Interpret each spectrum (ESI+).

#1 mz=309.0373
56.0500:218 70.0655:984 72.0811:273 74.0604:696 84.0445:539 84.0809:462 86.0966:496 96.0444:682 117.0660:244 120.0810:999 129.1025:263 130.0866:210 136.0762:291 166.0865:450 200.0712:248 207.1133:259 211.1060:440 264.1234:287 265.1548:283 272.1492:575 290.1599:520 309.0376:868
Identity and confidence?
Small ions: 130.0866 C6H12NO2+, 117.0660 C4H9N2O2+, 96.0444 C5H6NO+, 86.0966 C5H12N+, 84.0809 C5H10N+, 84.0445 C4H6NO+, 74.0604 C3H8NO+, 72.0811 C4H10N+, 70.0655 C4H8N+, 56.0500 C3H6N+. Commonly read as 86.0966 (leucine or isoleucine immonium), 84.0809 (lysine or pipecolate immonium), 84.0445 (glutamate or glutamine fragment), though other structures fit. Eluted at 0.9 min.

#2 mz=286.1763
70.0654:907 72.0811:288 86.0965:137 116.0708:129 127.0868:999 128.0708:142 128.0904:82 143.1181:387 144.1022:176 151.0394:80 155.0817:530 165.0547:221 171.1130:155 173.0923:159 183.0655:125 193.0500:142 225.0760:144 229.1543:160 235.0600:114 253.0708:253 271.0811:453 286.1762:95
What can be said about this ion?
Best ion formula, uncertain: C13H24N3O4+. Another ion of the same compound would help confirm this. (p = 0.84). Eluted at 0.9 min.
Annotated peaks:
  286.1762: precursor
  229.1543: C11H21N2O3+ (loss of C2H3NO)
  183.0655: C9H11O4+
  173.0923: C7H13N2O3+
  171.1130: C8H15N2O2+
  155.0817: C7H11N2O2+
  151.0394: C8H7O3+
  144.1022: C7H14NO2+
  143.1181: C7H15N2O+
  128.0708: C6H10NO2+
  127.0868: C6H11N2O+
  116.0708: C5H10NO2+
  86.0965: C5H12N+
  72.0811: C4H10N+
  70.0654: C4H8N+

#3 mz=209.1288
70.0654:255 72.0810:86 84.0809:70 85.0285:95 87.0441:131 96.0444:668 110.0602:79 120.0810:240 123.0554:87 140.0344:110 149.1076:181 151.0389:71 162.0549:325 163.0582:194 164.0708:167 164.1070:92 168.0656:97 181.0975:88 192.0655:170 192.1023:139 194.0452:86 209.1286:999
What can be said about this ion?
The ion is C11H17N2O2+. A better scan would help confirm this. (p = 0.91). Eluted at 1.0 min.
Annotated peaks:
  209.1286: precursor
  192.1023: C11H14NO2+ (loss of NH3)
  181.0975: C9H13N2O2+ (loss of C2H4)
  164.1070: C10H14NO+ (loss of CH3NO)
  164.0708: C9H10NO2+ (loss of C2H7N)
  149.1076: C9H13N2+ (loss of C2H4O2)
  123.0554: C6H7N2O+ (loss of C5H10O)
  120.0810: C8H10N+ (loss of C3H7NO2)
  110.0602: C6H8NO+ (loss of C5H9NO)
  96.0444: C5H6NO+
  87.0441: C4H7O2+
  85.0285: C4H5O2+
  84.0809: C5H10N+
  72.0810: C4H10N+
  70.0654: C4H8N+

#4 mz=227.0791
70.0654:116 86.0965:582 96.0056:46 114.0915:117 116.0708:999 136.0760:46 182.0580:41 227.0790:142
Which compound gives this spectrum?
[M+Na]+ of C11H12N2O2; best candidate, uncertain: Tryptophan, NC(Cc1c[nH]c2ccccc12)C(=O)O. (p = 0.57). Eluted at 1.0 min.
Annotated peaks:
  227.0790: precursor
  182.0580: C10H9NNaO+ (loss of CH3NO)
  136.0760: C8H10NO+ (loss of C3H2NNaO)
  116.0708: C5H10NO2+
  96.0056: C2H3NNaO2+
  70.0654: C4H8N+
Candidates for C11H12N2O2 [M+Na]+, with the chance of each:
  Tryptophan, NC(Cc1c[nH]c2ccccc12)C(=O)O 0.57
  none of these 0.43

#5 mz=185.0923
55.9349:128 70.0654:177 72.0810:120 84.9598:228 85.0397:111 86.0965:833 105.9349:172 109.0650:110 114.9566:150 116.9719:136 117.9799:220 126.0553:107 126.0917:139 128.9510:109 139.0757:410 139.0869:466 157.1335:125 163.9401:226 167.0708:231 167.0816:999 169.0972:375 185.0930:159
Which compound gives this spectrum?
Likely formula C8H12N2O3 ([M+H]+, ion C8H13N2O3+). (p = 0.79). Eluted at 1.1 min.
Annotated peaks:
  185.0930: precursor
  167.0816: C8H11N2O2+ (loss of H2O)
  139.0869: C7H11N2O+ (loss of CH2O2)
  126.0917: C7H12NO+ (loss of CHNO2)
  126.0553: C6H8NO2+ (loss of C2H5NO)
  109.0650: C7H9O+ (loss of CH4N2O2)
  86.0965: C5H12N+ (loss of C3HNO3)
  85.0397: C3H5N2O+
  72.0810: C4H10N+
  70.0654: C4H8N+

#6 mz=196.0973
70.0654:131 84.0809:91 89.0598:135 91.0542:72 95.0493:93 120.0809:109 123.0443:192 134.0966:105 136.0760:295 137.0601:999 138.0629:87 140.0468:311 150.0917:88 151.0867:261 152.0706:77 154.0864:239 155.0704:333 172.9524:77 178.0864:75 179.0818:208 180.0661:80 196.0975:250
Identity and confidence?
Best ion formula, uncertain: C10H14NO3+. (p = 0.89). Eluted at 1.1 min.
Annotated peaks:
  196.0975: precursor
  180.0661: C9H10NO3+ (loss of CH4)
  178.0864: C10H12NO2+ (loss of H2O)
  155.0704: C8H11O3+ (loss of C2H3N)
  154.0864: C8H12NO2+ (loss of C2H2O)
  152.0706: C8H10NO2+ (loss of C2H4O)
  150.0917: C9H12NO+ (loss of CH2O2)
  140.0468: C7H8O3+•
  137.0601: C8H9O2+ (loss of C2H5NO)
  136.0760: C8H10NO+ (loss of C2H4O2)
  134.0966: C9H12N+ (loss of CH2O3)
  123.0443: C7H7O2+ (loss of C3H7NO)
  120.0809: C8H10N+ (loss of C2H4O3)
  95.0493: C6H7O+
  91.0542: C7H7+
  89.0598: C4H9O2+
  84.0809: C5H10N+
  70.0654: C4H8N+

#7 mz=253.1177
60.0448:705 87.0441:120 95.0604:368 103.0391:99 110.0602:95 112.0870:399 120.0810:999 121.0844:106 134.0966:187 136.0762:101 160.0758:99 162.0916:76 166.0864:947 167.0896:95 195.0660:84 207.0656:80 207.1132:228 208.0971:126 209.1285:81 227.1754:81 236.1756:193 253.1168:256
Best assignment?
[M+H]+ of C12H16N2O4; a weak lead is Ser-phe, NC(CO)C(=O)NC(Cc1ccccc1)C(=O)O or something close to it. (p = 0.58). Eluted at 1.1 min.
Annotated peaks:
  253.1168: precursor
  209.1285: C11H17N2O2+ (loss of CO2)
  208.0971: C11H14NO3+ (loss of CH3NO)
  207.1132: C11H15N2O2+ (loss of CH2O2)
  207.0656: C11H11O4+ (loss of CH6N2)
  195.0660: C10H11O4+ (loss of C2H6N2)
  166.0864: C9H12NO2+ (loss of C3H5NO2)
  162.0916: C10H12NO+ (loss of C2H5NO3)
  160.0758: C10H10NO+ (loss of C2H7NO3)
  136.0762: C8H10NO+
  134.0966: C9H12N+
  120.0810: C8H10N+
  110.0602: C6H8NO+
  103.0391: C4H7O3+
  95.0604: C5H7N2+
  87.0441: C4H7O2+
  60.0448: C2H6NO+
Candidates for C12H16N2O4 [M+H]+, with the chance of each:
  Ser-phe, NC(CO)C(=O)NC(Cc1ccccc1)C(=O)O 0.23
  none of these 0.77

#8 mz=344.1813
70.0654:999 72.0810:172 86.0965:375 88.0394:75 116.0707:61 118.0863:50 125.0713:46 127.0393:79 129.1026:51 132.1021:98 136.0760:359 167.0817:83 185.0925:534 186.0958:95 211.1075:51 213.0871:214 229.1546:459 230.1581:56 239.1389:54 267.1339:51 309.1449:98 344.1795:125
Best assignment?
[M+H]+ of C15H25N3O6; a weak lead is Asp-Pro-Ile, CCC(C)C(NC(=O)C1CCCN1C(=O)C(N)CC(=O)O)C(=O)O or something close to it. (p = 0.52). Eluted at 1.2 min.
Annotated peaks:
  344.1795: precursor
  309.1449: C15H21N2O5+ (loss of H2O + NH3)
  267.1339: C13H19N2O4+ (loss of C2H7NO2)
  239.1389: C12H19N2O3+
  229.1546: C11H21N2O3+
  213.0871: C9H13N2O4+
  211.1075: C10H15N2O3+
  185.0925: C8H13N2O3+
  167.0817: C8H11N2O2+
  136.0760: C8H10NO+
  132.1021: C6H14NO2+
  129.1026: C6H13N2O+
  127.0393: C6H7O3+
  125.0713: C6H9N2O+
  118.0863: C5H12NO2+
  116.0707: C5H10NO2+
  88.0394: C3H6NO2+
  86.0965: C5H12N+
  72.0810: C4H10N+
  70.0654: C4H8N+
Candidates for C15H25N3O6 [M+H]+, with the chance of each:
  Asp-Pro-Ile, CCC(C)C(NC(=O)C1CCCN1C(=O)C(N)CC(=O)O)C(=O)O 0.24
  Asp-Pro-Leu, CC(C)CC(NC(=O)C1CCCN1C(=O)C(N)CC(=O)O)C(=O)O 0.16
  none of these 0.60

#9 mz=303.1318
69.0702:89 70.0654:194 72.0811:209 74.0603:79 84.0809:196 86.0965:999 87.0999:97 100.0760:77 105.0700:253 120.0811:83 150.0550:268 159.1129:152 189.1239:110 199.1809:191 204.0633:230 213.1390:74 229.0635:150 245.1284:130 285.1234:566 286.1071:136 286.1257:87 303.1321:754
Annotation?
[M+Na]+ of C14H20N2O4; a weak lead is Val-Tyr, CC(C)C(N)C(=O)NC(Cc1ccc(O)cc1)C(=O)O or something close to it. Another ion of the same compound would help confirm this. (p = 0.50). Eluted at 1.2 min.
Annotated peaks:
  303.1321: precursor
  245.1284: C14H17N2O2+ (loss of H3NaO2)
  204.0633: C9H11NNaO3+ (loss of C5H9NO)
  189.1239: C8H17N2O3+
  159.1129: C7H15N2O2+
  150.0550: C8H8NO2+
  120.0811: C8H10N+
  105.0700: C8H9+
  100.0760: C5H10NO+
  86.0965: C5H12N+
  84.0809: C5H10N+
  74.0603: C3H8NO+
  72.0811: C4H10N+
  70.0654: C4H8N+
  69.0702: C5H9+

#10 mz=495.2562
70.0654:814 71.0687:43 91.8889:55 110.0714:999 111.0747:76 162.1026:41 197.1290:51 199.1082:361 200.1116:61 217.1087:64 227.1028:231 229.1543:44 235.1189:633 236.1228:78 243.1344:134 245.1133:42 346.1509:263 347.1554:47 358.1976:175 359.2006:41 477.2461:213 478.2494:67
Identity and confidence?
Likely formula C22H34N6O7 ([M+H]+, ion C22H35N6O7+). (p = 0.79). Eluted at 1.3 min.
Annotated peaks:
  477.2461: C22H33N6O6+ (loss of H2O)
  358.1976: C16H28N3O6+
  346.1509: C16H20N5O4+
  245.1133: C10H17N2O5+
  243.1344: C11H19N2O4+
  235.1189: C11H15N4O2+
  229.1543: C11H21N2O3+
  227.1028: C10H15N2O4+
  217.1087: C11H13N4O+
  199.1082: C9H15N2O3+
  197.1290: C10H17N2O2+
  162.1026: C9H12N3+
  110.0714: C5H8N3+
  70.0654: C4H8N+
Candidates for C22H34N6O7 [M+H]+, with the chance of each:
  CCC(C)C(NC(=O)C(CCC(=O)O)NC(=O)C1CCCN1C(=O)C(N)Cc1cnc[nH]1)C(=O)O (in silico) 0.07
  CC(C)CC(NC(=O)C(CCC(=O)O)NC(=O)C1CCCN1C(=O)C(N)Cc1cnc[nH]1)C(=O)O (in silico) 0.06
  none of these 0.87

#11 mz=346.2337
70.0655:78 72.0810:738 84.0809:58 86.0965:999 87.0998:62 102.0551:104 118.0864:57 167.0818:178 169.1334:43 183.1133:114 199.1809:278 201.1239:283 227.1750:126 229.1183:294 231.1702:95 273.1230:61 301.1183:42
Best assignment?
[M+H]+ of C16H31N3O5; a weak lead is Leu-Thr-Ile, CCC(C)C(NC(=O)C(NC(=O)C(N)CC(C)C)C(C)O)C(=O)O or something close to it. (p = 0.51). Eluted at 1.3 min.
Annotated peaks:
  231.1702: C11H23N2O3+
  229.1183: C10H17N2O4+
  227.1750: C12H23N2O2+
  201.1239: C9H17N2O3+
  199.1809: C11H23N2O+
  183.1133: C9H15N2O2+
  169.1334: C9H17N2O+
  167.0818: C8H11N2O2+
  118.0864: C5H12NO2+
  102.0551: C4H8NO2+
  86.0965: C5H12N+
  84.0809: C5H10N+
  72.0810: C4H10N+
  70.0655: C4H8N+

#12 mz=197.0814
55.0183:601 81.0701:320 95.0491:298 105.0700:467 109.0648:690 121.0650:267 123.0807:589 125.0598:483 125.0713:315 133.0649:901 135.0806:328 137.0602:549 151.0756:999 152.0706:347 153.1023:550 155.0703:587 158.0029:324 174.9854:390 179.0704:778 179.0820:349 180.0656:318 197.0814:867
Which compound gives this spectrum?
Neutral losses: H2O to 179.0704, CH2O2 to 151.0756, CH2O2 + H2O to 133.0649, C2H2O3 to 123.0807. Small ions: 155.0703 C8H11O3+, 152.0706 C8H10NO2+, 137.0602 C8H9O2+, 135.0806 C9H11O+, 125.0713 C6H9N2O+, 125.0598 C7H9O2+, 123.0807 C8H11O+, 121.0650 C8H9O+, 109.0648 C7H9O+, 105.0700 C8H9+, 95.0491 C6H7O+, 81.0701 C6H9+, 55.0183 C3H3O+. Eluted at 1.3 min.

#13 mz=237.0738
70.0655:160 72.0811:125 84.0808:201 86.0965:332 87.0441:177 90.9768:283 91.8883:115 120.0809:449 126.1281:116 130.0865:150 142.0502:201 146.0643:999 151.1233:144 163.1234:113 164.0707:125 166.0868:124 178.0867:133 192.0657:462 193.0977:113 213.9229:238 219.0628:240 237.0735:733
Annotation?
Neutral losses: H2O to 219.0628. Small ions: 142.0502 C6H8NO3+, 130.0865 C6H12NO2+, 87.0441 C4H7O2+, 86.0965 C5H12N+, 84.0808 C5H10N+, 72.0811 C4H10N+, 70.0655 C4H8N+. Commonly read as 86.0965 (leucine or isoleucine immonium), 84.0808 (lysine or pipecolate immonium), 70.0655 (proline immonium), though other structures fit. Eluted at 1.4 min.

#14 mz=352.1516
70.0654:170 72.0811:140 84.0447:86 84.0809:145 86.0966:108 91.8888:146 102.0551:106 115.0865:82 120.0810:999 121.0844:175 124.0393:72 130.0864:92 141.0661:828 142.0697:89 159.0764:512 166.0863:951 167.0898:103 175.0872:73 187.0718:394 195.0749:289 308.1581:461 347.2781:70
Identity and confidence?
[M+H]+ of C16H21N3O6; a weak lead is Gly-Glu-Phe, NCC(=O)NC(CCC(=O)O)C(=O)NC(Cc1ccccc1)C(=O)O or something close to it. (p = 0.64). Eluted at 1.5 min.
Annotated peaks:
  187.0718: C7H11N2O4+
  175.0872: C10H11N2O+
  166.0863: C9H12NO2+
  159.0764: C6H11N2O3+
  141.0661: C6H9N2O2+
  130.0864: C6H12NO2+
  124.0393: C6H6NO2+
  120.0810: C8H10N+
  115.0865: C5H11N2O+
  102.0551: C4H8NO2+
  86.0966: C5H12N+
  84.0809: C5H10N+
  84.0447: C4H6NO+
  72.0811: C4H10N+
  70.0654: C4H8N+
Candidates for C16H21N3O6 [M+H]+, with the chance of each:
  Gly-Glu-Phe, NCC(=O)NC(CCC(=O)O)C(=O)NC(Cc1ccccc1)C(=O)O 0.64
  Glu-Gly-Phe, NC(CCC(=O)O)C(=O)NCC(=O)NC(Cc1ccccc1)C(=O)O 0.04
  none of these 0.32

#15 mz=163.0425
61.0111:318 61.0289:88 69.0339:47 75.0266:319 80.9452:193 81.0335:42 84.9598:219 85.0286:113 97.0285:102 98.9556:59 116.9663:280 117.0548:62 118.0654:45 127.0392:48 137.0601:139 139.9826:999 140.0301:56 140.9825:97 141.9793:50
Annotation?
Best ion formula, uncertain: C6H11O3S+. Much of the strong signal is not assigned to this ion. Eluted at 1.5 min.

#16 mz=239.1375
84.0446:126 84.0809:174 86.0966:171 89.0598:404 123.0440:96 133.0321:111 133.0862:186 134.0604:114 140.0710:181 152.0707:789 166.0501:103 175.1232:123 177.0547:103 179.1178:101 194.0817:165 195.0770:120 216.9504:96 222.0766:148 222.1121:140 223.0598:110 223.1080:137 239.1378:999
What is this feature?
Best ion formula, uncertain: C10H20N2NaO3+. Another ion of the same compound would help confirm this. (p = 0.76). Eluted at 1.5 min.
Annotated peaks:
  239.1378: precursor
  179.1178: C10H15N2O+ (loss of H5NaO2)
  152.0707: C8H10NO2+ (loss of C2H10NNaO)
  140.0710: C7H10NO2+ (loss of C3H10NNaO)
  134.0604: C8H8NO+
  133.0862: C6H13O3+
  123.0440: C7H7O2+
  89.0598: C4H9O2+
  86.0966: C5H12N+
  84.0809: C5H10N+
  84.0446: C4H6NO+

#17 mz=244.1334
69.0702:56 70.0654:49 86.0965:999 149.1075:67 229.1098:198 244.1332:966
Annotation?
Likely formula C15H17NO2 ([M+H]+, ion C15H18NO2+). (p = 0.72). Eluted at 1.6 min.
Annotated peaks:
  244.1332: precursor
  229.1098: C14H15NO2+•
  86.0965: C5H12N+
  70.0654: C4H8N+
  69.0702: C5H9+
Candidates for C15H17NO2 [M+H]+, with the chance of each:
  4-methoxy-N-(4-methoxyphenyl)-N-methylaniline, COc1ccc(N(C)c2ccc(OC)cc2)cc1 0.10
  5,8-dimethoxy-1,2,3,4-tetrahydroacridine, COc1ccc(OC)c2nc3c(cc12)CCCC3 0.08
  none of these 0.82

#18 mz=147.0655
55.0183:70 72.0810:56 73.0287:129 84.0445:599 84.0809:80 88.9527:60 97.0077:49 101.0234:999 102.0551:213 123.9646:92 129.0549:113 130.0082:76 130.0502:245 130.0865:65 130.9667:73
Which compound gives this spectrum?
Likely 4-Ethoxy-4-oxobutanoic acid, CCOC(=O)CCC(=O)O (C6H10O4, [M+H]+). (p = 0.71). Eluted at 1.7 min.
Annotated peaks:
  129.0549: C6H9O3+ (loss of H2O)
  101.0234: C4H5O3+ (loss of C2H6O)
  73.0287: C3H5O2+ (loss of C3H6O2)
  55.0183: C3H3O+ (loss of C3H8O3)
Candidates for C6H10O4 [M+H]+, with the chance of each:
  4-Ethoxy-4-oxobutanoic acid, CCOC(=O)CCC(=O)O 0.71
  none of these 0.29

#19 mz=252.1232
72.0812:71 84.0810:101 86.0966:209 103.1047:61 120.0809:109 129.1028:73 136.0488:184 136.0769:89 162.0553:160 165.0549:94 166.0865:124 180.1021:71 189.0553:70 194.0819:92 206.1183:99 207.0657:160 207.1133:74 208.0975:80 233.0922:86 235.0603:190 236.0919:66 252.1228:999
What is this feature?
Likely formula C13H17NO4 ([M+H]+, ion C13H18NO4+). (p = 0.80). Eluted at 1.7 min.
Annotated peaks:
  252.1228: precursor
  236.0919: C12H14NO4+ (loss of CH4)
  208.0975: C11H14NO3+ (loss of C2H4O)
  207.0657: C11H11O4+ (loss of C2H7N)
  206.1183: C12H16NO2+ (loss of CH2O2)
  194.0819: C10H12NO3+ (loss of C3H6O)
  189.0553: C11H9O3+ (loss of C2H9NO)
  180.1021: C10H14NO2+ (loss of C3H4O2)
  166.0865: C9H12NO2+ (loss of C4H6O2)
  165.0549: C9H9O3+ (loss of C4H9NO)
  162.0553: C9H8NO2+ (loss of C4H10O2)
  120.0809: C8H10N+
  86.0966: C5H12N+
  84.0810: C5H10N+
  72.0812: C4H10N+

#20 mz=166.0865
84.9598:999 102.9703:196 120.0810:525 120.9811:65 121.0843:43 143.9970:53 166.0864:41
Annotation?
The ion is C9H12NO2+. Possibly formed in the source. Much of the strong signal is not assigned to this ion. Eluted at 1.7 min.

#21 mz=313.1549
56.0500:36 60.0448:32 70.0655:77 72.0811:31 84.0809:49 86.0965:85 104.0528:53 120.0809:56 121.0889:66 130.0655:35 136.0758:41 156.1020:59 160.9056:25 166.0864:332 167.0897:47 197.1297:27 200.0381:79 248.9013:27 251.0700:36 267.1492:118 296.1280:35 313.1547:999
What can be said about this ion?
[M+H]+ of C18H20N2O3; probably Phe-Phe, NC(Cc1ccccc1)C(=O)NC(Cc1ccccc1)C(=O)O or a near isomer. (p = 0.80). Eluted at 1.8 min.
Annotated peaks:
  313.1547: precursor
  296.1280: C18H18NO3+ (loss of NH3)
  267.1492: C17H19N2O+ (loss of CH2O2)
  197.1297: C10H17N2O2+
  166.0864: C9H12NO2+
  156.1020: C8H14NO2+
  136.0758: C8H10NO+
  130.0655: C9H8N+
  121.0889: C8H11N+•
  120.0809: C8H10N+
  86.0965: C5H12N+
  84.0809: C5H10N+
  72.0811: C4H10N+
  70.0655: C4H8N+
  60.0448: C2H6NO+
  56.0500: C3H6N+
Candidates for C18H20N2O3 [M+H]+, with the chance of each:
  Phe-Phe, NC(Cc1ccccc1)C(=O)NC(Cc1ccccc1)C(=O)O 0.80
  none of these 0.20

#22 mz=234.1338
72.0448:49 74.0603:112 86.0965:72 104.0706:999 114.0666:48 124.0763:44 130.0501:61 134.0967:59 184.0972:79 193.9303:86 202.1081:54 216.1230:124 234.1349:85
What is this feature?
[M+H]+ of C10H19NO5; best candidate, uncertain: Methyl pantothenate, COC(=O)CCNC(=O)C(O)C(C)(C)CO. Likely class: Carboxylic acids and derivatives. (p = 0.62). Eluted at 1.8 min.
Annotated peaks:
  234.1349: precursor
  216.1230: C10H18NO4+ (loss of H2O)
  202.1081: C9H16NO4+ (loss of CH4O)
  184.0972: C9H14NO3+ (loss of CH6O2)
  134.0967: C9H12N+
  130.0501: C5H8NO3+
  124.0763: C7H10NO+
  104.0706: C4H10NO2+
  86.0965: C5H12N+
  74.0603: C3H8NO+
  72.0448: C3H6NO+
Candidates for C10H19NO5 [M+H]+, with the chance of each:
  Methyl pantothenate, COC(=O)CCNC(=O)C(O)C(C)(C)CO 0.62
  none of these 0.38

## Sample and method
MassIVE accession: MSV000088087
